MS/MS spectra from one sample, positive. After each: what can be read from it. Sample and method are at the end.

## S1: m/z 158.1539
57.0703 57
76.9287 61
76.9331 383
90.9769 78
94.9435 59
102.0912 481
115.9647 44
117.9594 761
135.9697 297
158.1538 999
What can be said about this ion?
Likely formula C9H19NO ([M+H]+, ion C9H20NO+). Retention 420 s.

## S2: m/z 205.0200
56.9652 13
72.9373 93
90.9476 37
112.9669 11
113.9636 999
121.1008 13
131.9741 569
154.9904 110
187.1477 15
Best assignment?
Reads as inorganic or metal-containing ion. Retention 432 s.

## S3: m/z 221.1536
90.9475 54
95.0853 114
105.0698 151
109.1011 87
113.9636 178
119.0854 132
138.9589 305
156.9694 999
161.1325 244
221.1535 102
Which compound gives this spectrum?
Tentative composition C14H21O2+. May be an in-source fragment. Much of the strong signal is not assigned to this ion. Retention 424 s.

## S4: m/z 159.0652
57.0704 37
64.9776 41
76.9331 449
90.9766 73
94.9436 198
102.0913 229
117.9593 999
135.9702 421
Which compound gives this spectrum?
Reads as inorganic or metal-containing ion. Retention 413 s.

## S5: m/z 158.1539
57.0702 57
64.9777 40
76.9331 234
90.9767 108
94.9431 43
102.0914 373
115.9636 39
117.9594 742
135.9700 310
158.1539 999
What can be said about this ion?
Likely formula C9H19NO ([M+H]+, ion C9H20NO+). Retention 451 s.

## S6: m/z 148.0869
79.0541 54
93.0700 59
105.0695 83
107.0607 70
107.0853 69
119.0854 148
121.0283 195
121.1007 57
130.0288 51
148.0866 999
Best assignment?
Tentative composition C8H10N3+. Retention 431 s.

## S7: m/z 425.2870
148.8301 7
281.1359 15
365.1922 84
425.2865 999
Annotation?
Ion formula C22H42NaO6+; adduct and structure open. This ion alone may not settle the call. Retention 439 s.

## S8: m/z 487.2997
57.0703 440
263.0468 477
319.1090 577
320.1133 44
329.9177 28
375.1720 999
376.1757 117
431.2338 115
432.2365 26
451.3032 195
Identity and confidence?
[M+H]+ of C29H43O4P; best candidate, uncertain: CC(C)(C)c1cc2c(c(C(C)(C)C)c1)OP(=O)(O)Oc1c(cc(C(C)(C)C)cc1C(C)(C)C)C2. Likely class: Organic phosphoric acids and derivatives. Retention 458 s.
Structure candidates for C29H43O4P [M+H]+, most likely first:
  CC(C)(C)c1cc2c(c(C(C)(C)C)c1)OP(=O)(O)Oc1c(cc(C(C)(C)C)cc1C(C)(C)C)C2: 52%
  CC(C)(C)c1ccc2c(C(C)(C)C)c1Cc1c(C(C)(C)C)ccc(c1C(C)(C)C)OP(=O)(O)O2: 4%
  COP1(=O)Oc2c(cc(C(C)(C)C)cc2C(C)(C)C)-c2cc(C(C)(C)C)cc(C(C)(C)C)c2O1: 4%
  CC(C)(C)c1cc2c(c(C(C)(C)C)c1)Cc1c(cc(C(C)(C)C)cc1C(C)(C)C)OP(=O)(O)O2: 4%
  something else: 36%
Peak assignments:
  57.0703 C4H9+
  263.0468 C13H12O4P+
  319.1090 C17H20O4P+
  375.1720 C21H28O4P+
  431.2338 C25H36O4P+

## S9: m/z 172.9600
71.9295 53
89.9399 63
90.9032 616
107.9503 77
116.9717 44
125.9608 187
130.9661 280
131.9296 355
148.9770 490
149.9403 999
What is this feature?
Reads as inorganic or metal-containing ion. Retention 442 s.

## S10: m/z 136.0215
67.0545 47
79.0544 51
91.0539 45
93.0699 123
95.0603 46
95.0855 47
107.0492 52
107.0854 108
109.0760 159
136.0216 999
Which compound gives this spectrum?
Reads as inorganic or metal-containing ion. This scan alone may not settle the call. Retention 451 s.

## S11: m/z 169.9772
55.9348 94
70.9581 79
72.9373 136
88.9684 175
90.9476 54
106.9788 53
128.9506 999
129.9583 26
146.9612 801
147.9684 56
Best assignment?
Reads as inorganic or metal-containing ion. Retention 438 s.

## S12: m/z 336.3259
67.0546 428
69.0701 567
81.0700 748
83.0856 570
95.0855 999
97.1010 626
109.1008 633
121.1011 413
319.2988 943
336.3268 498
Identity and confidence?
A weak lead: FA 22:2 amide, C22H41NO, [M+H]+. Retention 429 s.
Peak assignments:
  67.0546 C5H7+
  69.0701 C5H9+
  81.0700 C6H9+
  83.0856 C6H11+
  95.0855 C7H11+
  97.1010 C7H13+
  109.1008 C8H13+
  121.1011 C9H13+
  319.2988 C22H39O+
  336.3268 C22H42NO+ precursor

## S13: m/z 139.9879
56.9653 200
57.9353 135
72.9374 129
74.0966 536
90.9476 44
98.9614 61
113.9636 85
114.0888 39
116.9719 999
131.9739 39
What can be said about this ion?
Reads as inorganic or metal-containing ion. Retention 457 s.

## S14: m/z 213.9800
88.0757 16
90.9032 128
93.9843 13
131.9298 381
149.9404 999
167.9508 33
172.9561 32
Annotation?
Reads as inorganic or metal-containing ion. Retention 419 s.

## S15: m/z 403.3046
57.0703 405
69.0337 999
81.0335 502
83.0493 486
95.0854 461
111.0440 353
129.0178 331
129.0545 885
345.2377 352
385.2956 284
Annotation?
Tentatively Span 40, CCCCCCCCCCCCCCCC(=O)OCC(O)C1OCC(O)C1O or a related isomer (C22H42O6, [M+H]+). Likely class: Fatty Acyls. Retention 442 s.
Structure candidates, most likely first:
  Span 40, CCCCCCCCCCCCCCCC(=O)OCC(O)C1OCC(O)C1O as [M+H]+: 64%
  CCCCCCCCCCCCCCCC(=O)OC(C(O)CO)C(O)C(O)CO as [M+H-H2O]+: 7%
  CCCCCCCCCCCCCCCC(=O)OC(CO)C(O)C(O)C(O)CO as [M+H-H2O]+: 6%
  2,3,4,5,6-pentahydroxyhexyl hexadecanoate, CCCCCCCCCCCCCCCC(=O)OCC(O)C(O)C(O)C(O)CO as [M+H-H2O]+: 5%
  CCCCCCCCCCCCCCCC(=O)OC(CO)C1OCC(O)C1O as [M+H]+: 4%
  something else: 14%
Peak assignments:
  57.0703 C4H9+
  69.0337 C4H5O+
  81.0335 C5H5O+
  83.0493 C5H7O+
  95.0854 C7H11+
  111.0440 C6H7O2+
  129.0178 C5H5O4+
  129.0545 C6H9O3+
  385.2956 C22H41O5+

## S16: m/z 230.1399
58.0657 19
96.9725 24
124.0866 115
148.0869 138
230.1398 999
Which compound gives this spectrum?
Tentative composition C12H16N5+. Retention 412 s.
Peak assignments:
  58.0657 C3H8N+
  124.0866 C6H10N3+
  148.0869 C8H10N3+
  230.1398 C12H16N5+ precursor

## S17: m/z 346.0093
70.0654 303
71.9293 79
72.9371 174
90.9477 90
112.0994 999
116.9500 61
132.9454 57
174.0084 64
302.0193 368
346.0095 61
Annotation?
Precursor loses CO2 to 302.0193. Low-mass fragments fit 70.0654 C4H8N+. Often a marker: 70.0654 (proline immonium); isomers are possible. Formula: undetermined. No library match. Retention 433 s.

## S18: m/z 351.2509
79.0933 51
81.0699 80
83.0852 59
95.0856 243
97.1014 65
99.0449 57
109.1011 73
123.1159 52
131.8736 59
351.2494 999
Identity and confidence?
Low-mass fragments fit 109.1011 C8H13+, 97.1014 C7H13+, 95.0856 C7H11+, 83.0852 C6H11+, 81.0699 C6H9+. Candidate ion formulas, none certain: C19H36NaO4+ (score 0.08, explains 62%). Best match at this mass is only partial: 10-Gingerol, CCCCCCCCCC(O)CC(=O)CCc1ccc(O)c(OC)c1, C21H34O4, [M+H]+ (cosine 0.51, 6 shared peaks). Retention 428 s.

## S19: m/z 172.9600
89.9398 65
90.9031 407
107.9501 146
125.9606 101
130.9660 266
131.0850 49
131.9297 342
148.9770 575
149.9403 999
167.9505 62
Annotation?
Reads as inorganic or metal-containing ion. Retention 410 s.

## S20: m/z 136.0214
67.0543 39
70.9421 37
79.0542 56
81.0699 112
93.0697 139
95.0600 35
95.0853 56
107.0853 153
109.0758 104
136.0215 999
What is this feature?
Tentative composition C7H6NS+. Retention 421 s.

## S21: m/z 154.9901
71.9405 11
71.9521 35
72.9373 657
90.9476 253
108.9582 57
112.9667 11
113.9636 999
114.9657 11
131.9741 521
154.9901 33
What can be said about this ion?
Reads as inorganic or metal-containing ion. Retention 413 s.

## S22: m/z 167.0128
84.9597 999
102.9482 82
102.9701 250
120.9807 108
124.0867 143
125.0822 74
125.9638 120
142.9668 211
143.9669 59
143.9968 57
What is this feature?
Reads as inorganic or metal-containing ion. Retention 439 s.

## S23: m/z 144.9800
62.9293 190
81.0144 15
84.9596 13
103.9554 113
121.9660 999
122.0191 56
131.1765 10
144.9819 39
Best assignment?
Reads as inorganic or metal-containing ion. Retention 447 s.

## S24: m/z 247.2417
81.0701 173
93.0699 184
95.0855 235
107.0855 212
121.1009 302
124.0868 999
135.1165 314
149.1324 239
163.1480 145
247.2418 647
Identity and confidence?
Ion formula C18H31+; adduct and structure open. Retention 417 s.
Structure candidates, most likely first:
  octadeca-7,9,12-trien-6-ol, CCCCCC=CCC=CC=CC(O)CCCCC as [M+H-H2O]+: 16%
  octadeca-9,12,15-trien-8-ol, CCC=CCC=CCC=CC(O)CCCCCCC as [M+H-H2O]+: 8%
  octadeca-3,6,9,12-tetraene, CCC=CCC=CCC=CCC=CCCCCC as [M+H]+: 6%
  something else: 70%
Peak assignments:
  81.0701 C6H9+
  93.0699 C7H9+
  95.0855 C7H11+
  107.0855 C8H11+
  121.1009 C9H13+
  135.1165 C10H15+
  149.1324 C11H17+
  163.1480 C12H19+
  247.2418 C18H31+ precursor

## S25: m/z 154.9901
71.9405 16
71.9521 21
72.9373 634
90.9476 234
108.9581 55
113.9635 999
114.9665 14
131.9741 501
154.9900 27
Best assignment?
Reads as inorganic or metal-containing ion. Retention 444 s.

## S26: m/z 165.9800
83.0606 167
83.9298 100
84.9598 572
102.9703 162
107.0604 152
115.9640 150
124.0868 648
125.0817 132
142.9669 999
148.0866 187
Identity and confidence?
Reads as inorganic or metal-containing ion. This scan alone may not settle the call. Retention 459 s.

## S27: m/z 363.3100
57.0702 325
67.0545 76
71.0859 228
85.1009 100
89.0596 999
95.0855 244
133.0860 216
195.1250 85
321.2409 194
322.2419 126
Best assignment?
[M+H]+ of C20H42O5; probably 3,6,9,12-Tetraoxatetracosan-1-ol, CCCCCCCCCCCCOCCOCCOCCOCCO or a near isomer. Likely class: Organooxygen compounds. Retention 428 s.
Structure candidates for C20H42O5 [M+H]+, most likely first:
  3,6,9,12-Tetraoxatetracosan-1-ol, CCCCCCCCCCCCOCCOCCOCCOCCO: 86%
  something else: 14%
Peak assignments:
  57.0702 C4H9+
  67.0545 C5H7+
  71.0859 C5H11+
  85.1009 C6H13+
  95.0855 C7H11+

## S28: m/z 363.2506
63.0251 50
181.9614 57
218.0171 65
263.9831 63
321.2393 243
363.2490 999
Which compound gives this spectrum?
Tentative composition C20H36NaO4+. Retention 418 s.
Structure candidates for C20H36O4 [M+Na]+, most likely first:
  Bis(2-ethylhexyl), CCCCC(CC)COC(=O)C=CC(=O)OCC(CC)CCCC: 10%
  something else: 90%
Peak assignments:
  321.2393 C18H34NaO3+
  363.2490 C20H36NaO4+ precursor

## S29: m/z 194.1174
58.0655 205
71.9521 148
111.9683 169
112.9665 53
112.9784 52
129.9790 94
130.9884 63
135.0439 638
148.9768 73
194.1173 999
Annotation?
[M]+ of C11H16NO2; best candidate, uncertain: (4-carboxyphenyl)methyl-trimethylazanium, C[N+](C)(C)Cc1ccc(C(=O)O)cc1. Retention 430 s.
Structure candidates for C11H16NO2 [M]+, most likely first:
  (4-carboxyphenyl)methyl-trimethylazanium, C[N+](C)(C)Cc1ccc(C(=O)O)cc1: 53%
  something else: 47%
Peak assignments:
  58.0655 C3H8N+
  135.0439 C8H7O2+
  194.1173 C11H16NO2+ precursor

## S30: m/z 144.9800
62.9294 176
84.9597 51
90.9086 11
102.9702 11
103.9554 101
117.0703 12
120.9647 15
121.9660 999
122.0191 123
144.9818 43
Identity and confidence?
Reads as inorganic or metal-containing ion. Retention 417 s.

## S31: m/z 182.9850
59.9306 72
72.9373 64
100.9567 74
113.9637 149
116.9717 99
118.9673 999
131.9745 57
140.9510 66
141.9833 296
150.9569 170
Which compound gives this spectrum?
Reads as inorganic or metal-containing ion. Retention 431 s.

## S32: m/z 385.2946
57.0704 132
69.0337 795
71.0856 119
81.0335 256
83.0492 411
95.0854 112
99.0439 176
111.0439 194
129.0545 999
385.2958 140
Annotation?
Tentatively Span 40, CCCCCCCCCCCCCCCC(=O)OCC(O)C1OCC(O)C1O or a related isomer (C22H42O6, [M+H-H2O]+). Likely class: Fatty Acyls. Retention 440 s.
Structure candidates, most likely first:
  Span 40, CCCCCCCCCCCCCCCC(=O)OCC(O)C1OCC(O)C1O as [M+H-H2O]+: 64%
  CCCCCCCCCCCCCCCC(=O)OC1COC2C(O)COC12 as [M+H]+: 18%
  something else: 18%
Peak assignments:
  57.0704 C4H9+
  69.0337 C4H5O+
  71.0856 C5H11+
  81.0335 C5H5O+
  83.0492 C5H7O+
  95.0854 C7H11+
  99.0439 C5H7O2+
  111.0439 C6H7O2+
  129.0545 C6H9O3+
  385.2958 C22H41O5+ precursor

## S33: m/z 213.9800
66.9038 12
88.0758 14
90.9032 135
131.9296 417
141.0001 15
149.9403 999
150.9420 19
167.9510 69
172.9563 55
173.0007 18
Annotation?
Reads as inorganic or metal-containing ion. Retention 449 s.

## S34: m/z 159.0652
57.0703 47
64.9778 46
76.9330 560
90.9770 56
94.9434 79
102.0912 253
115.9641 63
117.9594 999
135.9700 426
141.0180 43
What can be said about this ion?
Ion formula C7H11O4+; adduct and structure open. May be an in-source fragment. Much of the strong signal is not assigned to this ion. Retention 444 s.

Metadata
Sample origin: Homo sapiens
Instrument: Q Exactive
Sampling clock time: 17:20
Material: blood plasma
Extract: methanol-water (4:1)
Time: Visit2
Clinical group: sleep deprivation
Method: C18 positive mode Q Exactive
Title: ONR Primary - Human-Plasma
